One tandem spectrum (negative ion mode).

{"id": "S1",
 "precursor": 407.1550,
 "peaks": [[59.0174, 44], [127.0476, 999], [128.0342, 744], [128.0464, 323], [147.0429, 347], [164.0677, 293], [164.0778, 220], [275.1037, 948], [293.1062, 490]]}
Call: Composition C18H23N4O7-; not identified further. Observed at 5.8 min. Energy setting: 30.
Assigned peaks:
128.0342: C5H6NO3-
128.0464: C4H6N3O2-
147.0429: C7H5N3O-•
164.0677: C4H10N3O4-
275.1037: C14H15N2O4- loss of C4H8N2O3

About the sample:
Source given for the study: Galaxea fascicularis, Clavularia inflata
MS platform: ABI Sciex 6600 TripleTOF
Treatment: heat stress (33 °C)
Material: whole coral holobiont
Time: 72 h
Method: HILIC, negative mode
Sample: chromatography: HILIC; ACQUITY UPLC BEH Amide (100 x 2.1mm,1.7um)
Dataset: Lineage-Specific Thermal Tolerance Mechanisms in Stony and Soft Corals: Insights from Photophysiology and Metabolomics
